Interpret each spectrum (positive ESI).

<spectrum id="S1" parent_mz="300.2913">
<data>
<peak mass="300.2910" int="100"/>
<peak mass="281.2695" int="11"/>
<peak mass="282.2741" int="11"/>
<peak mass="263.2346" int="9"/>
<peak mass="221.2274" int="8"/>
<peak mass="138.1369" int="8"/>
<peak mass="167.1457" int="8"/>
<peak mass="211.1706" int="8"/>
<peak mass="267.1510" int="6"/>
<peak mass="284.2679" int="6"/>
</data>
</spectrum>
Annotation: Ion formula C18H38NO2+; adduct and structure open. This scan alone may not settle the call. Eluted at 405 s.

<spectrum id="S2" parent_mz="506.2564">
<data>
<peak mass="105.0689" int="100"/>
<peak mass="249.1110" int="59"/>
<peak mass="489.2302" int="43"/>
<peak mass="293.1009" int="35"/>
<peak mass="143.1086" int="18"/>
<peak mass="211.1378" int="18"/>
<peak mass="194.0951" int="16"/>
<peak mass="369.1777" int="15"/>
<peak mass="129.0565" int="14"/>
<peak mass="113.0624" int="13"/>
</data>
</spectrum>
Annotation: Likely formula C30H32O6 ([M+NH4]+, ion C30H36NO6+). This scan alone may not settle the call. Eluted at 412 s.
Candidates for C30H32O6 [M+NH4]+, with the chance of each: 16% Cc1ccc(C2OCC(C3OC(c4ccc(C)cc4)OC4COC(c5ccc(C)cc5)OC43)O2)cc1; 84% not listed
Peaks: 489.2302 C30H33O6+; 293.1009 C15H17O6+; 249.1110 C14H17O4+; 194.0951 C14H12N+; 105.0689 C8H9+

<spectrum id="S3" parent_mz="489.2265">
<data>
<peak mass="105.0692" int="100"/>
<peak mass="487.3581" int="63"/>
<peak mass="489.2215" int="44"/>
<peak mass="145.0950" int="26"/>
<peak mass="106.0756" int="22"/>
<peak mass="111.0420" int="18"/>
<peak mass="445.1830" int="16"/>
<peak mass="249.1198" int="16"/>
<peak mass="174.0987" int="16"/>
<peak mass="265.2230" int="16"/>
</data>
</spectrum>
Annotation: Ion formula probably C30H33O6+. Another ion of the same compound would help confirm this. Much of the strong signal is not assigned to this ion. Eluted at 412 s.

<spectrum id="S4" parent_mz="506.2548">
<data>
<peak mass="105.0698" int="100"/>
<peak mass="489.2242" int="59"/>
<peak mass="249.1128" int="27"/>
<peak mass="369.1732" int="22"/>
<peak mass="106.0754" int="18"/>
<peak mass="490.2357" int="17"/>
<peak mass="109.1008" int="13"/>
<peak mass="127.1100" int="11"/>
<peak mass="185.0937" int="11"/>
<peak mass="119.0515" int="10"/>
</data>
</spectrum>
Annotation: Ion formula probably C30H36NO6+. This scan alone may not settle the call. Eluted at 412 s.
Peaks: 490.2357 C30H34O6+•; 489.2242 C30H33O6+; 369.1732 C25H23NO2+•; 249.1128 C14H17O4+; 109.1008 C8H13+; 105.0698 C8H9+

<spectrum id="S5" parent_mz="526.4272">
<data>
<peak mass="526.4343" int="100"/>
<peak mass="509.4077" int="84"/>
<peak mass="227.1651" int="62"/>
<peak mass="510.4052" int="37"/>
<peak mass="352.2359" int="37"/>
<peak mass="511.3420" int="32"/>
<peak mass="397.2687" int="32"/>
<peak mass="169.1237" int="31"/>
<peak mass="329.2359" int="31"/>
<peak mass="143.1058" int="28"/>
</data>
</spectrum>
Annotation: Ion formula probably C27H60NO8+. This scan alone may not settle the call. Eluted at 414 s.

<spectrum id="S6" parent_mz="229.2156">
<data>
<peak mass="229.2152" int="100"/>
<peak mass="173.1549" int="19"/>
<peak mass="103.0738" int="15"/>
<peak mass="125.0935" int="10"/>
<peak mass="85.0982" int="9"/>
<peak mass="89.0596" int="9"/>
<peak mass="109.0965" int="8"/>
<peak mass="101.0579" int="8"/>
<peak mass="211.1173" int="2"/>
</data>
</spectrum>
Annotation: Ion formula C14H29O2+; adduct and structure open. This scan alone may not settle the call. Eluted at 417 s.

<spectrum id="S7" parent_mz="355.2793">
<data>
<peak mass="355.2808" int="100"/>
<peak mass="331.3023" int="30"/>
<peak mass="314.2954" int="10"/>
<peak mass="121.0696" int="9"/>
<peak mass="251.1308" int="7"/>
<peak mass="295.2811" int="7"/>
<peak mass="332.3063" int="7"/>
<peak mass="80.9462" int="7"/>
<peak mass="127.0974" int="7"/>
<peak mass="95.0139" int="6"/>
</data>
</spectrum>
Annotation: Ion formula probably C19H40NaO4+. Another ion of the same compound would help confirm this. Eluted at 417 s.

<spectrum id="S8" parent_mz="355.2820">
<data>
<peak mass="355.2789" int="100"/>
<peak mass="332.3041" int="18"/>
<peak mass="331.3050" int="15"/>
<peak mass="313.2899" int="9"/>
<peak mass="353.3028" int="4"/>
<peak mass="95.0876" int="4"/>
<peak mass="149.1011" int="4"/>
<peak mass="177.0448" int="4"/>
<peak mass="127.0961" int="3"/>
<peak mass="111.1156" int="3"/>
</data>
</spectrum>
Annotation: Low-mass fragments fit 111.1156 C8H15+. Eluted at 418 s.

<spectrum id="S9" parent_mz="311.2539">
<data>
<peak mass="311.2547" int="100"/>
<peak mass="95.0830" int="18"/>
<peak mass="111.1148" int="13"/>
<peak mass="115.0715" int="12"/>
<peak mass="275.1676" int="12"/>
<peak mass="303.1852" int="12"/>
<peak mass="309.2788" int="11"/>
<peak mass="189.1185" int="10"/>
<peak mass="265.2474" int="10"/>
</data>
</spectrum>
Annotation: Ion formula probably C17H36NaO3+. Another ion of the same compound would help confirm this. Eluted at 419 s.

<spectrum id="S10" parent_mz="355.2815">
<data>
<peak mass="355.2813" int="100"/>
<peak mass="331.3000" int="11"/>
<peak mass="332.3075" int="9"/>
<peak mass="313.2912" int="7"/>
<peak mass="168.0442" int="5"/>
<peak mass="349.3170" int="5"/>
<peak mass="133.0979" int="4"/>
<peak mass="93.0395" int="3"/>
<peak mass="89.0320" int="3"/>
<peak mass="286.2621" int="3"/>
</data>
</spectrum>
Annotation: Ion formula probably C21H39O4+. This scan alone may not settle the call. Eluted at 419 s.

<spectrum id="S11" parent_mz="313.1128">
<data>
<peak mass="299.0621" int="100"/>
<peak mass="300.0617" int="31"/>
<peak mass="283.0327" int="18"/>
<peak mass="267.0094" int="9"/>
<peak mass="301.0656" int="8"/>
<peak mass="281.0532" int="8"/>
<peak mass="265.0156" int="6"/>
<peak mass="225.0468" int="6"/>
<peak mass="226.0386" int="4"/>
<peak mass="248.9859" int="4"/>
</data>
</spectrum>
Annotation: Reads as siloxane background ion. Eluted at 425 s.

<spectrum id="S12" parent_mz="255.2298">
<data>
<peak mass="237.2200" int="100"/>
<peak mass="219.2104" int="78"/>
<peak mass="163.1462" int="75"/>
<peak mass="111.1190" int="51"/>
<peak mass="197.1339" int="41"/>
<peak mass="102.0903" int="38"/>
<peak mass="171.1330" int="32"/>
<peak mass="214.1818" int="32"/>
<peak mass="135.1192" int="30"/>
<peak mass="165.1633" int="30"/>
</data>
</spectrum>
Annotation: Mass differences fit H2O to 237.2200. Low-mass fragments fit 165.1633 C12H21+. Eluted at 425 s.

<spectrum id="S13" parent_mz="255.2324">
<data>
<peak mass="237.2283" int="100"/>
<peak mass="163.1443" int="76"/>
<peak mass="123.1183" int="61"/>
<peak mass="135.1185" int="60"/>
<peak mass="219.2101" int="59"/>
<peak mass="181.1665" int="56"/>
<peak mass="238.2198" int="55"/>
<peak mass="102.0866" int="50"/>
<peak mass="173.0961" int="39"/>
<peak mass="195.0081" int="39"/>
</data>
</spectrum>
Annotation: Likely formula C16H30O2 ([M+H]+, ion C16H31O2+). Much of the strong signal is not assigned to this ion. Eluted at 426 s.

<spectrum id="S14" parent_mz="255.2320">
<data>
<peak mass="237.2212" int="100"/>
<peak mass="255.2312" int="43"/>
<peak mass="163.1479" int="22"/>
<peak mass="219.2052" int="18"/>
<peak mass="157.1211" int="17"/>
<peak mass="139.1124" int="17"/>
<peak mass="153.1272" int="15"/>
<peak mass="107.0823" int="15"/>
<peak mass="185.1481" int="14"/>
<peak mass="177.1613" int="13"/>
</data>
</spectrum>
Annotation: Likely formula C16H30O2 ([M+H]+, ion C16H31O2+). Eluted at 427 s.
Peaks: 255.2312 C16H31O2+ precursor; 237.2212 C16H29O+; 157.1211 C9H17O2+; 153.1272 C10H17O+; 139.1124 C9H15O+

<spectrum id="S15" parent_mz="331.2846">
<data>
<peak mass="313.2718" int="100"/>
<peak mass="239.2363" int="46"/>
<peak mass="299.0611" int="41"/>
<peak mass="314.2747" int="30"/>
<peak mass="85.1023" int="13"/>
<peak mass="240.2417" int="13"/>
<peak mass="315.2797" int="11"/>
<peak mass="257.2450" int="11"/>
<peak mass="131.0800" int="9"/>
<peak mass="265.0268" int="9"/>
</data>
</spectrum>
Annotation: Tentatively the lipid MG 16:0 (C19H38O4, [M+H]+). Eluted at 428 s.
Peaks: 313.2718 C19H37O3+; 239.2363 C16H31O+; 85.1023 C6H13+

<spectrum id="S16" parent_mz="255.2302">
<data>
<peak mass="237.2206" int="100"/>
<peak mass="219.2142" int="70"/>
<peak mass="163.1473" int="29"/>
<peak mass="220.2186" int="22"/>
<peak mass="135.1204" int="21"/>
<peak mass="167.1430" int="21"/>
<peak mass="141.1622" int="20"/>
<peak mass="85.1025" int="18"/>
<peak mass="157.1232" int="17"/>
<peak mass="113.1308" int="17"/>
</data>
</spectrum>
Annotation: Ion formula C16H31O2+; adduct and structure open. Much of the strong signal is not assigned to this ion. Eluted at 429 s.

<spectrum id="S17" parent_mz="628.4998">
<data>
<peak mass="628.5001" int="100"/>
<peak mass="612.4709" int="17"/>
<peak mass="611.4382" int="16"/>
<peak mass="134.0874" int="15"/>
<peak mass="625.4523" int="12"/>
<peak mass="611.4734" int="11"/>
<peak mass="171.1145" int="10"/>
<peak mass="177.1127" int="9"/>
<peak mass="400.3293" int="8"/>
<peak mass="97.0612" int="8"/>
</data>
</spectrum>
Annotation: Ion formula C32H70NO10+; adduct and structure open. This scan alone may not settle the call. Eluted at 431 s.

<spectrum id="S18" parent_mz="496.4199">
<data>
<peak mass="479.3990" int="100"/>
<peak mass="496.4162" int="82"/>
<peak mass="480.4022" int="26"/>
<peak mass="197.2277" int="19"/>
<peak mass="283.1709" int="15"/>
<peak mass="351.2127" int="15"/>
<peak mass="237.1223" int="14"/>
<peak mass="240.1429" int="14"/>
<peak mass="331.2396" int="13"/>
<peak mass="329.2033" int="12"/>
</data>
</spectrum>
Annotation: Ion formula probably C26H58NO7+. This scan alone may not settle the call. Eluted at 436 s.

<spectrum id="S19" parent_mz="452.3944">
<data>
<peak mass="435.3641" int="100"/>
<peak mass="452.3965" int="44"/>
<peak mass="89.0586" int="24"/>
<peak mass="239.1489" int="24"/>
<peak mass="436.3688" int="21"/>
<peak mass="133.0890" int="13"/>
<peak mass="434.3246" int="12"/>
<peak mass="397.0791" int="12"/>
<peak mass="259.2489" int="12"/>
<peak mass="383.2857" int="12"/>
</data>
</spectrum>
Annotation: Ion formula C24H54NO6+; adduct and structure open. This scan alone may not settle the call. Eluted at 436 s.

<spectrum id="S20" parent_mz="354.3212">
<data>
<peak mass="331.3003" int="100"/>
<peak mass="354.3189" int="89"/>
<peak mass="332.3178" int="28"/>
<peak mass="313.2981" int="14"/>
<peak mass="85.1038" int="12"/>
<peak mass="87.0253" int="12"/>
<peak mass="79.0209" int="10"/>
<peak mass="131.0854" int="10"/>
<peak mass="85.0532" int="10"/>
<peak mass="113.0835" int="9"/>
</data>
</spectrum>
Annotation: Low-mass fragments fit 131.0854 C10H11+. Eluted at 442 s.

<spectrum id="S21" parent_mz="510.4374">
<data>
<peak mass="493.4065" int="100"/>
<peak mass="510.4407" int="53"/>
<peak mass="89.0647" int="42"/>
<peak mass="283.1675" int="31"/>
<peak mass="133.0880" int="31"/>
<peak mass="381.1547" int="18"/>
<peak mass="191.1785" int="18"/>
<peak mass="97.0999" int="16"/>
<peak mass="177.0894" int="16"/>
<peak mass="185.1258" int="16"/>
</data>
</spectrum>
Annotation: Ion formula C27H60NO7+; adduct and structure open. This scan alone may not settle the call. Eluted at 453 s.

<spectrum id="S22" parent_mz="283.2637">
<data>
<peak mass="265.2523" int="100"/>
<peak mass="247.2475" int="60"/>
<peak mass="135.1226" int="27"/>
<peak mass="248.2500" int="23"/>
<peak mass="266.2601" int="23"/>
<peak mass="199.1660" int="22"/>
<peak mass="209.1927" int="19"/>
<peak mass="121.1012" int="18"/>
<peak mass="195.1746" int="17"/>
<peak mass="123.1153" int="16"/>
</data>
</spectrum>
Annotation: Likely formula C18H34O2 ([M+H]+, ion C18H35O2+). Much of the strong signal is not assigned to this ion. Eluted at 457 s.

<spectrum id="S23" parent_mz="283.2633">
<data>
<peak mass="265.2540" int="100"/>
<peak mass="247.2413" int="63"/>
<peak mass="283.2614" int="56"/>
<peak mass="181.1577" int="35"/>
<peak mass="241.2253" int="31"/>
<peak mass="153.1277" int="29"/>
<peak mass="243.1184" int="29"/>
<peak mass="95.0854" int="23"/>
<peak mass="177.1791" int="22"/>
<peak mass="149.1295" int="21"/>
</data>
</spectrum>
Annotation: Ion formula C18H35O2+; adduct and structure open. Eluted at 458 s.

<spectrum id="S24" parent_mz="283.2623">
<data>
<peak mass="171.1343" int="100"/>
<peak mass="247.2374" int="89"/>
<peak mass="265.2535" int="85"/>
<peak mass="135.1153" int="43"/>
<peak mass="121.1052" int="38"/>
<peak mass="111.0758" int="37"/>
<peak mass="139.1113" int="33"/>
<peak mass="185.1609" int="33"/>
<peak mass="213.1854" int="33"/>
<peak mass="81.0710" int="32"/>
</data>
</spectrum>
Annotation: Ion formula C18H35O2+; adduct and structure open. Much of the strong signal is not assigned to this ion. Eluted at 459 s.

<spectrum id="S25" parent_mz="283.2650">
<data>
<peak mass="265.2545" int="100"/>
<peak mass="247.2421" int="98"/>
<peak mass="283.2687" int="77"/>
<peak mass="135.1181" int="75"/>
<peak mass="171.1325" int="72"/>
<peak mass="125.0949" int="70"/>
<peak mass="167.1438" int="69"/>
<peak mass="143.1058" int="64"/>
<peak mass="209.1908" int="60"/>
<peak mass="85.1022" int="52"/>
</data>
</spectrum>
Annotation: Mass differences fit H2O to 265.2545. Low-mass fragments fit 167.1438 C11H19O+, 85.1022 C6H13+. Eluted at 460 s.

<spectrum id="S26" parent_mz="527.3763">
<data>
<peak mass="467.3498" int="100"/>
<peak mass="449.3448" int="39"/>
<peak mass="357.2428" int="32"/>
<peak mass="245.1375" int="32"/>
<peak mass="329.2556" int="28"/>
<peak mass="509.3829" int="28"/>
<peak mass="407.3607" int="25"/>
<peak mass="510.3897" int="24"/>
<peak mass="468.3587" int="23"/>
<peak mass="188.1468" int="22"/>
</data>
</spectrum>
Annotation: Ion formula probably C33H51O5+. This scan alone may not settle the call. Much of the strong signal is not assigned to this ion. Eluted at 466 s.

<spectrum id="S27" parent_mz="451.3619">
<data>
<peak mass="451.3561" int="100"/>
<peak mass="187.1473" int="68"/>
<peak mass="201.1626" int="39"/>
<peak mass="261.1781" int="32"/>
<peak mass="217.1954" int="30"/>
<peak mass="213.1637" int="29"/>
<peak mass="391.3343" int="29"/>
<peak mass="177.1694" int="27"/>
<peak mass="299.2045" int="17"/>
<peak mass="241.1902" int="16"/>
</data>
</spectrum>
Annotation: Unassigned. Eluted at 473 s.

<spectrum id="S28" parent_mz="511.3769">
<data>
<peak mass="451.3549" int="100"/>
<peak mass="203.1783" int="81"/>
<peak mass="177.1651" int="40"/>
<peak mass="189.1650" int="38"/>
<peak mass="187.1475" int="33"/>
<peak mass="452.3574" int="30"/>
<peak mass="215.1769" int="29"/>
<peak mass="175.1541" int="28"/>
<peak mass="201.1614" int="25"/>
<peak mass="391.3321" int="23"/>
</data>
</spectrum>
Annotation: Mass differences fit C2H4O2 to 451.3549. Eluted at 473 s.

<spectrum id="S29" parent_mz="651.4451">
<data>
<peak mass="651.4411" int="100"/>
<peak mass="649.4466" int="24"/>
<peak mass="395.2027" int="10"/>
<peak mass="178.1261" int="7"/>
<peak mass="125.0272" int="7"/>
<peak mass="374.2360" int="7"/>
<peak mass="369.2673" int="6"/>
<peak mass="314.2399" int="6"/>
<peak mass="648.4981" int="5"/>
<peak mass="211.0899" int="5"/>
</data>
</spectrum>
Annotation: Ion formula probably C35H64NaO9+. Another ion of the same compound would help confirm this. Eluted at 481 s.

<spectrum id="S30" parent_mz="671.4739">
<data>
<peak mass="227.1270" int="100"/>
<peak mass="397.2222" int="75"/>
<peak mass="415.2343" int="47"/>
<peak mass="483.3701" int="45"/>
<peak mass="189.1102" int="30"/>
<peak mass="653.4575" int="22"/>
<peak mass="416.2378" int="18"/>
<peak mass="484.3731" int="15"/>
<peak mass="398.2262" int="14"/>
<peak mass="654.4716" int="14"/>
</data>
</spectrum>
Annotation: Ion formula probably C37H67O10+. Eluted at 484 s.
Peaks: 654.4716 C37H66O9+•; 653.4575 C37H65O9+; 483.3701 C28H51O6+; 415.2343 C21H35O8+; 397.2222 C21H33O7+; 227.1270 C12H19O4+

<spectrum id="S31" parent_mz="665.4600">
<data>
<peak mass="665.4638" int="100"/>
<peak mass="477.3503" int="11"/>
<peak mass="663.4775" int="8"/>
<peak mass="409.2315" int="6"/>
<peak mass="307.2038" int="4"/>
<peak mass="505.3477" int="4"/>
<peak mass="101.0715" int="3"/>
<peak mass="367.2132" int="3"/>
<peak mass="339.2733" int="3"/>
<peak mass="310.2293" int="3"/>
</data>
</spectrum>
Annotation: Ion formula C36H66NaO9+; adduct and structure open. Another ion of the same compound would help confirm this. Eluted at 490 s.

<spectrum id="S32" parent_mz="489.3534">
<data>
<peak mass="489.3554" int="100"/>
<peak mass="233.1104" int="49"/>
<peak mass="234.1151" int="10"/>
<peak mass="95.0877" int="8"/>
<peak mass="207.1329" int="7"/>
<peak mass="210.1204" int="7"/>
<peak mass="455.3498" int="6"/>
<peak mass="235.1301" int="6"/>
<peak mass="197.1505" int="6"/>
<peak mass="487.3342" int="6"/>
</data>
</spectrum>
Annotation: Ion formula probably C30H49O5+. This scan alone may not settle the call. Eluted at 492 s.

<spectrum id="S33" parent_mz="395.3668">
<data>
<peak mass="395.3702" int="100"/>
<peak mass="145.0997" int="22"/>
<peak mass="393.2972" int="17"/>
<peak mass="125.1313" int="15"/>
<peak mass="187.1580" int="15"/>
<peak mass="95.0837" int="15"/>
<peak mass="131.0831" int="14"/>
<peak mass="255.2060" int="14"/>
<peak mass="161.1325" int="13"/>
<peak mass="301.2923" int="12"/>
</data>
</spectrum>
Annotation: Ion formula probably C29H47+. This scan alone may not settle the call. Eluted at 496 s.

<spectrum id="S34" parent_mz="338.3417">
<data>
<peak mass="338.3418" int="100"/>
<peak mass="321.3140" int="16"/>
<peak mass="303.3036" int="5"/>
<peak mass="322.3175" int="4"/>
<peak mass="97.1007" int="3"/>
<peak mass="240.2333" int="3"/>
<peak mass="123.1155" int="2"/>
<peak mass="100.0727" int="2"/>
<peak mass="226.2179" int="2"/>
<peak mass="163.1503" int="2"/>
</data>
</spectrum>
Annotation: Probably FA 22:1 amide, C22H43NO, as [M+H]+. Eluted at 497 s.
Peaks: 338.3418 C22H44NO+ precursor; 321.3140 C22H41O+; 303.3036 C22H39+; 240.2333 C15H30NO+; 226.2179 C14H28NO+; 123.1155 C9H15+; 97.1007 C7H13+

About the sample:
Organism: Homo sapiens
MS platform: maXis
Study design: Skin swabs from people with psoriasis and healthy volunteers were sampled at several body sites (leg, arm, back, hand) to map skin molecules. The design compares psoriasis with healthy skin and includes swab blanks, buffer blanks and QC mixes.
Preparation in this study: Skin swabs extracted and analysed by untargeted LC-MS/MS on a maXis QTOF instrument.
Clinical group: healthy
Material: skin swab
Title: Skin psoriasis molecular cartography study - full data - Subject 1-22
Tags: Skin, Psoriasis
